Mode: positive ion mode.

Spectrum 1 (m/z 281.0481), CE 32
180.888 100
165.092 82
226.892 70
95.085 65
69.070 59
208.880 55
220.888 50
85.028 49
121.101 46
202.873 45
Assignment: Likely inorganic or metal-containing ion. This scan alone may not settle the call. The spectrum may be mixed. Eluted at 16.3 min.

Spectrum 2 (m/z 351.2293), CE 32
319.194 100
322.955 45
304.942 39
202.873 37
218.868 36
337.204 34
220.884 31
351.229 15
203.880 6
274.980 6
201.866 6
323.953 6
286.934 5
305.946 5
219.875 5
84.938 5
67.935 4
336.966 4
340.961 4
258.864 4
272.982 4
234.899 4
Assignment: Best ion formula, uncertain: C22H32NaO2+. Another ion of the same compound would help confirm this. Much of the strong signal is not assigned to this ion. The spectrum may be mixed. Eluted at 16.4 min.

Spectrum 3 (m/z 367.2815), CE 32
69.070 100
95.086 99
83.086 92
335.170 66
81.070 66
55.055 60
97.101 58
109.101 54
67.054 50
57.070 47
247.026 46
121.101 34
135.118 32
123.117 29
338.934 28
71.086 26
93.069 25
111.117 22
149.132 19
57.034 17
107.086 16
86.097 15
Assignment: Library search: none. Formula: undetermined. Small ions: 123.117 C9H15+, 121.101 C9H13+, 111.117 C8H15+, 109.101 C8H13+, 107.086 C8H11+, 97.101 C7H13+, 95.086 C7H11+, 93.069 C7H9+, 86.097 C5H12N+, 83.086 C6H11+, 81.070 C6H9+, 71.086 C5H11+, 69.070 C5H9+, 67.054 C5H7+, 57.070 C4H9+, 57.034 C3H5O+, 55.055 C4H7+. The spectrum may be mixed. Eluted at 16.4 min.

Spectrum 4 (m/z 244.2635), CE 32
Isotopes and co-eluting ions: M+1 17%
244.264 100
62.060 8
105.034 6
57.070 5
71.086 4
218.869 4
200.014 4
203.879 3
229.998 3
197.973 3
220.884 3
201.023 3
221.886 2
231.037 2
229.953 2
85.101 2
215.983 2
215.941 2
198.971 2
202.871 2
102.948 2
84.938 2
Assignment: Ion C15H34NO+, likely [M+H]+ of C15H33NO; structure open. Eluted at 16.4 min.

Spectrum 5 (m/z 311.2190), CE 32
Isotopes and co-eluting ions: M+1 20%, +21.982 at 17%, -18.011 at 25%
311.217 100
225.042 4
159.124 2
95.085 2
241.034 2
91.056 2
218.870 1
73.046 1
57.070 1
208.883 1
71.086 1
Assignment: Likely siloxane background ion. Eluted at 16.4 min.

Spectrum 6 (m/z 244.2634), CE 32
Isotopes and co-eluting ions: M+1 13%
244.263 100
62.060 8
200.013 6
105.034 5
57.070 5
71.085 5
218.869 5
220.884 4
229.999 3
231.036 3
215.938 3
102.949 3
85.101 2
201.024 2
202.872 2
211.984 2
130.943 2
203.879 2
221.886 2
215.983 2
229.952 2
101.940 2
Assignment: Ion C15H34NO+, likely [M+H]+ of C15H33NO; structure open. Eluted at 16.3 min.

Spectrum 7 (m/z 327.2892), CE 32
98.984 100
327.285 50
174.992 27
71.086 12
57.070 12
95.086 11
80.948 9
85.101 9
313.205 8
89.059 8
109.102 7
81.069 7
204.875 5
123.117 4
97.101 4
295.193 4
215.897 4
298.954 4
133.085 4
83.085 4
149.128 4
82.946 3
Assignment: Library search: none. Formula: undetermined. Small ions: 109.102 C8H13+, 95.086 C7H11+, 89.059 C4H9O2+, 85.101 C6H13+, 81.069 C6H9+, 71.086 C5H11+, 57.070 C4H9+. The spectrum may be mixed. Eluted at 16.4 min.

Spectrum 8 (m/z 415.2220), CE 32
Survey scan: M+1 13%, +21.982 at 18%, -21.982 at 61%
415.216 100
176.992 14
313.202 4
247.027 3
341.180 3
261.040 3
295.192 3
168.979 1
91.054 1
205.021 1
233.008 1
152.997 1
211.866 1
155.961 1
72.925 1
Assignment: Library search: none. Formula: undetermined. Small ions: 91.054 C7H7+. Eluted at 16.3 min.

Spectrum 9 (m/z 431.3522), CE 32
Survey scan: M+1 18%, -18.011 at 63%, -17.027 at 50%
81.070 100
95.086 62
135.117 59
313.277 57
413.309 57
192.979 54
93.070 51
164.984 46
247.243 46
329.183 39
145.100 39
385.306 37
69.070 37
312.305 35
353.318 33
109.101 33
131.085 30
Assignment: Best ion formula, uncertain: C28H47O3+. Eluted at 16.4 min.
Peaks:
247.243: C18H31+
145.100: C11H13+
135.117: C10H15+
131.085: C10H11+
109.101: C8H13+
95.086: C7H11+
93.070: C7H9+
81.070: C6H9+
69.070: C5H9+

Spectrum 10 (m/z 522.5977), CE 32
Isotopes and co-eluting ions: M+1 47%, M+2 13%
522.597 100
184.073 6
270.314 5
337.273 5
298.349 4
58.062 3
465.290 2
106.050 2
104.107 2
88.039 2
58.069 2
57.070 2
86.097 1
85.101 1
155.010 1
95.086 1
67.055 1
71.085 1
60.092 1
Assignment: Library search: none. Formula: undetermined. Small ions: 106.050 C3H8NO3+, 104.107 C5H14NO+, 95.086 C7H11+, 88.039 C3H6NO2+, 86.097 C5H12N+, 85.101 C6H13+, 71.085 C5H11+, 67.055 C5H7+, 57.070 C4H9+. Eluted at 16.3 min.

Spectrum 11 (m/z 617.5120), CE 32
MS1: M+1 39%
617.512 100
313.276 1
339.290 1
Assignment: The ion is C37H70NaO5+. This scan alone may not settle the call. Eluted at 16.4 min.

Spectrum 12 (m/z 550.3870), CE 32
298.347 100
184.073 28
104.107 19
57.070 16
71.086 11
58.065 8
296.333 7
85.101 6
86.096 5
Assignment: Best ion formula, uncertain: C28H57NO7P+. The spectrum may be mixed. Eluted at 16.4 min.
Peaks:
298.347: C20H44N+
184.073: C5H15NO4P+
104.107: C5H14NO+
86.096: C5H12N+
85.101: C6H13+
71.086: C5H11+
58.065: C3H8N+
57.070: C4H9+

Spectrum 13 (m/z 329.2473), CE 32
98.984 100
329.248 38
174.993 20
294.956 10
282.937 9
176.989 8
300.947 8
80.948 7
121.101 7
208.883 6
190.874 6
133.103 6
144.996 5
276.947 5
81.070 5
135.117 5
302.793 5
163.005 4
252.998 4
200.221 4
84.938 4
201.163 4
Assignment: The ion is C22H33O2+. This scan alone may not settle the call. The spectrum may be mixed. Eluted at 16.4 min.

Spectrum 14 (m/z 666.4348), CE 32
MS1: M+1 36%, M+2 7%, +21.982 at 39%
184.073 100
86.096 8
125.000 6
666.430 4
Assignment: Tentatively the lipid PC 25:1;O2 (C33H64NO10P, [M+H]+). Eluted at 16.3 min.
Peaks:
666.430: C33H65NO10P+ (precursor)
184.073: C5H15NO4P+
125.000: C2H6O4P+
86.096: C5H12N+

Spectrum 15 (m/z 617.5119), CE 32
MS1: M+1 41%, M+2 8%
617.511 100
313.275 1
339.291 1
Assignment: Ion C37H70NaO5+, likely [M+Na]+ of C37H70O5; structure open. Eluted at 16.4 min.
Peaks:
617.511: C37H70NaO5+ (precursor)
339.291: C21H39O3+
313.275: C19H37O3+

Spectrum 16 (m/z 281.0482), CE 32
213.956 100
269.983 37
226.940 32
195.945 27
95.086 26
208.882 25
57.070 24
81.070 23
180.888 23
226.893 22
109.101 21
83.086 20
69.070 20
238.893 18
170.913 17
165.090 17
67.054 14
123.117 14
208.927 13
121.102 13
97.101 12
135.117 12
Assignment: Likely inorganic or metal-containing ion. This scan alone may not settle the call. The spectrum may be mixed. Eluted at 16.4 min.

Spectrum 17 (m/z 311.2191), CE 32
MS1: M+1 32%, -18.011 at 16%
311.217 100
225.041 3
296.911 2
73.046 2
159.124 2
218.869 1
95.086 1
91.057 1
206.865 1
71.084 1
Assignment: Reads as magnesium adduct ion (MgC18H32ONa+). This scan alone may not settle the call. Eluted at 16.3 min.

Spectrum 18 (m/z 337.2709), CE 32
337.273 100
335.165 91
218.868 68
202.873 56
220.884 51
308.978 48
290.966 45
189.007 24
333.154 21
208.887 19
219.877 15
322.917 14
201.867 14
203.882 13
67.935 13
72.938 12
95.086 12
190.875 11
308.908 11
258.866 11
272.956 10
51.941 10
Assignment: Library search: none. Formula: undetermined. Small ions: 95.086 C7H11+. The spectrum may be mixed. Eluted at 16.4 min.

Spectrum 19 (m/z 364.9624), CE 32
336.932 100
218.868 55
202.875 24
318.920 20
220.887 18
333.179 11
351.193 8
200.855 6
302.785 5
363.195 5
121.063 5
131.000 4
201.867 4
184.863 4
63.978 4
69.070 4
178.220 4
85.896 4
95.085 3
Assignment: Likely inorganic or metal-containing ion. The spectrum may be mixed. Eluted at 16.4 min.

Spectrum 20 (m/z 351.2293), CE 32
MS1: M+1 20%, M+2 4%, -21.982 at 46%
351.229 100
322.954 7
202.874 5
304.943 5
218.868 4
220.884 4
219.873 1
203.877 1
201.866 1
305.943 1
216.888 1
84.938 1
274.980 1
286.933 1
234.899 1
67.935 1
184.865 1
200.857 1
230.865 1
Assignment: Best ion formula, uncertain: C22H32NaO2+. Another ion of the same compound would help confirm this. Eluted at 16.3 min.

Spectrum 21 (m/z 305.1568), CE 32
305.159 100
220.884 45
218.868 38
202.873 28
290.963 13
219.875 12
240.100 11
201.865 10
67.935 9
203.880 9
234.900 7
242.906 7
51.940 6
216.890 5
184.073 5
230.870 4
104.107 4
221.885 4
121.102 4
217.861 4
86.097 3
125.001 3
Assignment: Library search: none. Formula: undetermined. Small ions: 121.102 C9H13+, 104.107 C5H14NO+, 86.097 C5H12N+. The spectrum may be mixed. Eluted at 16.4 min.

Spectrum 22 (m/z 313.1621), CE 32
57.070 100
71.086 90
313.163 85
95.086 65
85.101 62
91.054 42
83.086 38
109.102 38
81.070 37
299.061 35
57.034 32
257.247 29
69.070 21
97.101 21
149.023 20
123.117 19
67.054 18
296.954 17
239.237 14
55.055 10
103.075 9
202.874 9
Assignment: Best ion formula, uncertain: C14H26NaO6+. The call may need more than this one scan. The spectrum may be mixed. Eluted at 16.4 min.
Peaks:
313.163: C14H26NaO6+ (precursor)
123.117: C9H15+
109.102: C8H13+
103.075: C5H11O2+
97.101: C7H13+
95.086: C7H11+
91.054: C7H7+
85.101: C6H13+
83.086: C6H11+
81.070: C6H9+
71.086: C5H11+
69.070: C5H9+
67.054: C5H7+
57.070: C4H9+
57.034: C3H5O+
55.055: C4H7+

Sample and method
Acquired on: Thermo Q Exactive HF-X Orbitrap
Sample: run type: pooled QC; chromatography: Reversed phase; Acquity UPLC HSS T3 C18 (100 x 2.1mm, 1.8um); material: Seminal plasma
Dataset: Sperm Environmental Epigenetics and Development Study (SEEDS)
